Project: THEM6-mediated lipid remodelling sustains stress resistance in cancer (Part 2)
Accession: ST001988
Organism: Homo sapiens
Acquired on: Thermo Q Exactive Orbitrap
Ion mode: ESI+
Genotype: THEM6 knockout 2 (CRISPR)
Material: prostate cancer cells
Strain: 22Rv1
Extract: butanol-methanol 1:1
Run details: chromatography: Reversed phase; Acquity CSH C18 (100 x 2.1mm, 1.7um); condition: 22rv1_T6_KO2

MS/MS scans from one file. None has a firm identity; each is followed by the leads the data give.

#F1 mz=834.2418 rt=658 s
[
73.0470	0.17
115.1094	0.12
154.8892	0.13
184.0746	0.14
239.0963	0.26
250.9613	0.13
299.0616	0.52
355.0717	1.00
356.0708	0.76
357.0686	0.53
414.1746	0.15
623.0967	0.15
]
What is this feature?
Reads as siloxane background ion. Estimated probability 0.95.

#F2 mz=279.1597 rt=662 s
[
57.0703	0.04 (C4H9+)
149.0236	1.00 (C8H5O3+)
180.9046	0.03
205.0860	0.02
]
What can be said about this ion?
Likely formula C16H22O4 ([M+H]+, ion C16H23O4+). Estimated probability 0.77.
Ranked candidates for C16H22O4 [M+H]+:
- Dibutyl phthalate, CCCCOC(=O)c1ccccc1C(=O)OCCCC: 0.47
- Octyl hydrogen phthalate, CCCCCCCCOC(=O)c1ccccc1C(=O)O: 0.08
- Diisobutyl phthalate, CC(C)COC(=O)c1ccccc1C(=O)OCC(C)C: 0.06
- Butyl isobutyl phthalate, CCCCOC(=O)c1ccccc1C(=O)OCC(C)C: 0.05
- something else: 0.34

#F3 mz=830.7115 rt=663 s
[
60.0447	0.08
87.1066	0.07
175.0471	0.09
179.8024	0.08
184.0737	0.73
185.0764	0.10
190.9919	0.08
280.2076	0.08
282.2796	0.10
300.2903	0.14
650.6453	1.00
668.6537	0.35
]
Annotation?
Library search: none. Formula: undetermined. Precursor loses C6H12O6 to 650.6453. Low-mass fragments fit 60.0447 C2H6NO+.

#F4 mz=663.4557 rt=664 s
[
100.8888	0.03
198.8247	0.03
223.1304	0.03
233.7626	0.03
330.3922	0.03
439.2041	0.15 (C26H32O4P+)
471.3922	0.03
495.2662	0.92 (C30H40O4P+)
551.3286	1.00 (C34H48O4P+)
607.3910	0.50 (C38H56O4P+)
663.4537	0.07 (C42H64O4P+ (precursor))
]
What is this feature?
[M+H]+ of C42H63O4P, probably Tris(2,4-di-tert-butylphenyl)phosphate, CC(C)(C)c1ccc(OP(=O)(Oc2ccc(C(C)(C)C)cc2C(C)(C)C)Oc2ccc(C(C)(C)C)cc2C(C)(C)C)c(C(C)(C)C)c1. Estimated probability 0.80.
Ranked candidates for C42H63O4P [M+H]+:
- Tris(2,4-di-tert-butylphenyl)phosphate, CC(C)(C)c1ccc(OP(=O)(Oc2ccc(C(C)(C)C)cc2C(C)(C)C)Oc2ccc(C(C)(C)C)cc2C(C)(C)C)c(C(C)(C)C)c1: 0.80
- tris(3,5-ditert-butylphenyl) phosphate, CC(C)(C)c1cc(OP(=O)(Oc2cc(C(C)(C)C)cc(C(C)(C)C)c2)Oc2cc(C(C)(C)C)cc(C(C)(C)C)c2)cc(C(C)(C)C)c1: 0.04
- something else: 0.16

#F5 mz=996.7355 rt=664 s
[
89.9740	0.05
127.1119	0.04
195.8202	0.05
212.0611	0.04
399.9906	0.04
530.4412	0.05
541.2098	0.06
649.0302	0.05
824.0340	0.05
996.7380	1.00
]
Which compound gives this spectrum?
The ion is C54H103NNaO13+. Another ion of the same compound would help confirm this.

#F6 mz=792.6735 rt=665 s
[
55.9889	0.05
68.9577	0.06
88.1120	0.06 (C5H14N+)
109.1013	0.09 (C8H13+)
180.9067	0.05
184.1125	0.06 (C13H14N+)
353.6558	0.06
477.2621	0.06
493.3893	1.00 (C30H53O5+)
529.1037	0.07
538.2473	0.07
555.6246	0.06
603.5360	0.44 (C39H71O4+)
766.1158	0.07
]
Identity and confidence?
Ion formula probably C48H90NO7+. Estimated probability 0.77.

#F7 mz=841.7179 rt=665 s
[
91.3751	0.03
184.0735	1.00 (C5H15NO4P+)
]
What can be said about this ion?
Tentatively the lipid SM 44:2;O2 (C49H97N2O6P, [M+H]+). Estimated probability 0.57.

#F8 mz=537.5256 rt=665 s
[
56.8903	0.06
57.0339	0.43 (C3H5O+)
57.0703	0.82 (C4H9+)
71.0857	1.00 (C5H11+)
85.1013	0.82 (C6H13+)
506.7647	0.07
507.3613	0.08
537.5217	0.53 (C35H69O3+ (precursor))
]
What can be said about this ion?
Ion formula probably C35H69O3+. Estimated probability 0.60.
